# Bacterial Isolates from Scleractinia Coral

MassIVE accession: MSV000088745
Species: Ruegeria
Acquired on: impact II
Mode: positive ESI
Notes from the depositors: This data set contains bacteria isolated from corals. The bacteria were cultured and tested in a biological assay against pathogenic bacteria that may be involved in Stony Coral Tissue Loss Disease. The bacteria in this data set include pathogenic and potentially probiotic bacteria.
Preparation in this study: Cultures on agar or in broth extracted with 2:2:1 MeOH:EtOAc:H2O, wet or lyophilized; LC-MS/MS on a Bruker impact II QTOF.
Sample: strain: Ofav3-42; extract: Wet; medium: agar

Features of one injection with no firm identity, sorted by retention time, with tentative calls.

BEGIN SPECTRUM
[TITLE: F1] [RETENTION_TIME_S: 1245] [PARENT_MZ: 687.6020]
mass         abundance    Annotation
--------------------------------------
70.0648      13           C4H8N+
115.0864     100          C5H11N2O+
116.0893     6
141.0657     6            C6H9N2O2+
291.2683     5            C20H35O+
387.3367     5            C25H43N2O+
405.3470     16           C25H45N2O2+
423.3578     5            C25H47N2O3+
687.6022     30           precursor
END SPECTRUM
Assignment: Ion formula probably C43H79N2O4+.

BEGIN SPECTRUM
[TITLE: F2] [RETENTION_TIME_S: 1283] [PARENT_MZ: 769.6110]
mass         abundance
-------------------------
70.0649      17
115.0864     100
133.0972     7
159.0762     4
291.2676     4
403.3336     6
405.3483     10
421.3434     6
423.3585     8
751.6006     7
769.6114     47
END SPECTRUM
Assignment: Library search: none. No confident formula. Small ions: 115.0864 C5H11N2O+, 70.0649 C4H8N+. Commonly read as 70.0649 (proline immonium), though other structures fit.

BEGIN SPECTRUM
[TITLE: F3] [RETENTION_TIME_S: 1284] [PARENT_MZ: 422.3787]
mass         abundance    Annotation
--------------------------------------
106.0640     2
134.0962     21           C9H12N+
148.1125     11           C10H14N+
336.2684     22           C24H34N+ (loss of C6H14)
422.3778     100          precursor
END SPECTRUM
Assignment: Ion C30H48N+, likely [M+H]+ of C30H47N; structure open.

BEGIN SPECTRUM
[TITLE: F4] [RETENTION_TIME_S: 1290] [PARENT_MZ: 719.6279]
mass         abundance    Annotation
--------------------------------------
70.0651      8            C4H8N+
95.0853      3
116.0704     35           C5H10NO2+
291.2682     8            C20H35O+
362.3431     4
378.3004     7            C23H40NO3+
406.3316     100          C25H44NO3+
465.4049     14           C28H53N2O3+
719.6286     96           precursor
END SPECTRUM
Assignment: Tentatively CCCCCCCC=CCC=CCCCCCCCCCCCC(=O)OC(CCCCCCC)CCCCCCC(=O)NC(CCCN)C(=O)O or a related isomer (C44H82N2O5, [M+H]+).

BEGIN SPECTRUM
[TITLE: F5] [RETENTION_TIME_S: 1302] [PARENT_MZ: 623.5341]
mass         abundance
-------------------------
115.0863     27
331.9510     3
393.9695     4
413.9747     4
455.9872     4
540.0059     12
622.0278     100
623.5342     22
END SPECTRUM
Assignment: Ion formula C37H71N2O5+; adduct and structure open. A better scan would help confirm this. Some main peaks are unassigned, so the spectrum may be mixed.

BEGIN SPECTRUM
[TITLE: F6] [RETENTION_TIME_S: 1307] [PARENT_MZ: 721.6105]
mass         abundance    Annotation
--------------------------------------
70.0649      21           C4H8N+
84.0806      8            C5H10N+
109.1010     5            C8H13+
115.0865     100          C5H11N2O+
133.0981     7            C5H13N2O2+
147.1131     5            C6H15N2O2+
406.3318     31           C25H44NO3+
719.6274     62
721.6100     66           precursor
END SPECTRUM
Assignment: Ion C43H81N2O6+, likely [M+H]+ of C43H80N2O6; structure open. A better scan would help confirm this.

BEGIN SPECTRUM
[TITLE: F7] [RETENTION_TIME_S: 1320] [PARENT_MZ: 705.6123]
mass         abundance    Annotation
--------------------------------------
70.0648      26           C4H8N+
95.0854      4            C7H11+
97.0757      2
109.1012     2
115.0866     78           C5H11N2O+
116.0703     22           C5H10NO2+
133.0971     10           C5H13N2O2+
141.0657     3            C6H9N2O2+
159.0763     5            C6H11N2O3+
291.2686     7            C20H35O+
387.3372     7            C25H43N2O+
397.3429     4            C23H45N2O3+
406.3328     20           C25H44NO3+
407.3358     5
423.3588     9            C25H47N2O3+
441.3692     2
705.6141     100          precursor
END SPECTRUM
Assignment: Ion C43H81N2O5+, likely [M+H]+ of C43H80N2O5; structure open.
Structure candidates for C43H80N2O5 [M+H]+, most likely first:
  0.17 CCCCCCCCC=CCCCCCCCC(=O)OC(C=CCCCCCCCC)CCCCCCCCC(=O)NC(CCCN)C(=O)O
  0.08 CCCCCCCCC=CCCCCCCCC(=O)OC(CCCCCCCC=CCCCCCCCC)CC(=O)NC(CCCN)C(=O)O (in silico)
  0.04 CCCCCCC=CCC=CCCCCCCCCCC(=O)OC(CCCCCCCC)CCCCCCCC(=O)NC(CCCN)C(=O)O
  0.71 none of these

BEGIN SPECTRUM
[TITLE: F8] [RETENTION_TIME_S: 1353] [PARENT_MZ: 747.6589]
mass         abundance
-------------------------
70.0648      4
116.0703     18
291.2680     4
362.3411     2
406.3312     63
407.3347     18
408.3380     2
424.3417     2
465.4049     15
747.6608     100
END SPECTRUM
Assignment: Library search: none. No confident formula. Small ions: 116.0703 C5H10NO2+, 70.0648 C4H8N+.

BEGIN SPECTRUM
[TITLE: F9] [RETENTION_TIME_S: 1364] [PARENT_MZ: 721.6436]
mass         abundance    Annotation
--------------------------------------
70.0647      7            C4H8N+
95.0850      3
116.0701     33           C5H10NO2+
130.1224     3            C7H16NO+
291.2681     6            C20H35O+
362.3421     3
380.3156     26           C23H42NO3+
406.3307     74           C25H44NO3+
439.3896     4            C26H51N2O3+
465.4043     11           C28H53N2O3+
721.6432     100          precursor
END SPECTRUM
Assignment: Ion C44H85N2O5+, likely [M+H]+ of C44H84N2O5; structure open. Likely class: Carboxylic acids and derivatives. A better scan would help confirm this.
Structure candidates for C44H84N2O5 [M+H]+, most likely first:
  0.19 CCCCCCCCCC=CCCCCCCCC(=O)OC(CCCCCCCCCCC)CCCCCCCC(=O)NC(CCCN)C(=O)O
  0.08 CCCCCCCCCCC=CCCCC(CCCCCCCC(=O)NC(CCCN)C(=O)O)OC(=O)CCCCCCCCCCCCCC
  0.07 CCCCCCCCC=CCCCC(CCCCCCCC(=O)NC(CCCN)C(=O)O)OC(=O)CCCCCCCCCCCCCCCC
  0.06 CCCCCCCCCCC=CCCCCCC(CCCCCCCC(=O)NC(CCCN)C(=O)O)OC(=O)CCCCCCCCCCCC
  0.05 CCCCCCCCCC=CCCCCCCCCCC(=O)OC(CCCCCCCCC)CCCCCCCC(=O)NC(CCCN)C(=O)O
  0.55 none of these

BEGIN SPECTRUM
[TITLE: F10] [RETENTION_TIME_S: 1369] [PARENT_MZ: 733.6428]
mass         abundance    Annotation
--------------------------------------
84.0803      64           C5H10N+
95.0851      6            C7H11+
109.1011     5            C8H13+
116.0699     16           C5H10NO2+
129.1018     100          C6H13N2O+
147.1129     29           C6H15N2O2+
173.0917     7            C7H13N2O3+
406.3323     7            C25H44NO3+
437.3734     19           C26H49N2O3+
733.6445     76           precursor
END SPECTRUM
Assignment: Ion C45H85N2O5+, likely [M+H]+ of C45H84N2O5; structure open.
Structure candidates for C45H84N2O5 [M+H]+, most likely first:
  0.50 CCCCCCCCCC=CCCCCCCCC(=O)OC(C=CCCCCCCCCC)CCCCCCCCC(=O)NC(CCCN)C(=O)O
  0.50 none of these

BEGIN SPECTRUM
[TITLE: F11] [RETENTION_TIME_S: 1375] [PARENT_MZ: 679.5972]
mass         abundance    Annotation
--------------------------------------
70.0647      29           C4H8N+
95.0853      3
115.0864     100          C5H11N2O+
116.0704     23           C5H10NO2+
133.0971     10           C5H13N2O2+
141.0655     3
159.0763     5            C6H11N2O3+
291.2686     5            C20H35O+
371.3269     3
387.3372     4
406.3321     10           C25H44NO3+
423.3585     5            C25H47N2O3+
679.5981     67           precursor
END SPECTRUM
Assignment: Ion C41H79N2O5+, likely [M+H]+ of C41H78N2O5; structure open.
Structure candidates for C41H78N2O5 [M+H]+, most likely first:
  0.30 CCCCCCCCC=CC(CCCCCCCCC(=O)NC(CCCN)C(=O)O)OC(=O)CCCCCCCCCCCCCCC
  0.06 CCCCCCCCC=CCCCCCCCC(CC(=O)NC(CCCN)C(=O)O)OC(=O)CCCCCCCCCCCCCCC (in silico)
  0.64 none of these

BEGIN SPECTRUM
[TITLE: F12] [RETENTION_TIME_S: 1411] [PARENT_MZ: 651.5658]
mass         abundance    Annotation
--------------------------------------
70.0647      30           C4H8N+
95.0857      3
115.0861     100          C5H11N2O+
133.0971     9            C5H13N2O2+
159.0761     4            C6H11N2O3+
406.3329     6            C25H44NO3+
651.5662     53           precursor
END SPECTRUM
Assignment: Tentatively CCCCCCCCC=CCCCCCCCCCCCC(=O)OC(CCCCC)CCCCCC(=O)NC(CCCN)C(=O)O or a related isomer (C39H74N2O5, [M+H]+). Likely class: Carboxylic acids and derivatives.

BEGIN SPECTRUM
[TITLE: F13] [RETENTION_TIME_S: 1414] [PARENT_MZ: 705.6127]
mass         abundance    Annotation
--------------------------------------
70.0646      28           C4H8N+
95.0852      4            C7H11+
97.0754      3
115.0863     86           C5H11N2O+
116.0701     23           C5H10NO2+
133.0968     11           C5H13N2O2+
141.0654     4            C6H9N2O2+
159.0759     5            C6H11N2O3+
291.2682     7            C20H35O+
387.3369     7            C25H43N2O+
397.3424     4            C23H45N2O3+
406.3324     20           C25H44NO3+
407.3350     5
423.3582     9            C25H47N2O3+
705.6134     100          precursor
END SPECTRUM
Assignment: Ion C43H81N2O5+, likely [M+H]+ of C43H80N2O5; structure open.
Structure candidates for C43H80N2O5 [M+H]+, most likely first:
  0.17 CCCCCCCCC=CCCCCCCCC(=O)OC(C=CCCCCCCCC)CCCCCCCCC(=O)NC(CCCN)C(=O)O
  0.08 CCCCCCCCC=CCCCCCCCC(=O)OC(CCCCCCCC=CCCCCCCCC)CC(=O)NC(CCCN)C(=O)O (in silico)
  0.04 CCCCCCC=CCC=CCCCCCCCCCC(=O)OC(CCCCCCCC)CCCCCCCC(=O)NC(CCCN)C(=O)O
  0.71 none of these

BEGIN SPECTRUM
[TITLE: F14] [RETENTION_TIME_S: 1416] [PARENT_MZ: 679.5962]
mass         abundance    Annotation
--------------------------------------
70.0647      31           C4H8N+
95.0854      4
115.0864     100          C5H11N2O+
116.0703     23           C5H10NO2+
133.0970     10           C5H13N2O2+
141.0654     3
159.0764     5            C6H11N2O3+
291.2683     5            C20H35O+
387.3371     5
406.3326     13           C25H44NO3+
423.3585     6            C25H47N2O3+
677.5822     19
679.5979     67           precursor
END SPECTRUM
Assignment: Ion C41H79N2O5+, likely [M+H]+ of C41H78N2O5; structure open.
Structure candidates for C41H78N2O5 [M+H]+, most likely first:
  0.30 CCCCCCCCC=CC(CCCCCCCCC(=O)NC(CCCN)C(=O)O)OC(=O)CCCCCCCCCCCCCCC
  0.06 CCCCCCCCC=CCCCCCCCC(CC(=O)NC(CCCN)C(=O)O)OC(=O)CCCCCCCCCCCCCCC (in silico)
  0.64 none of these
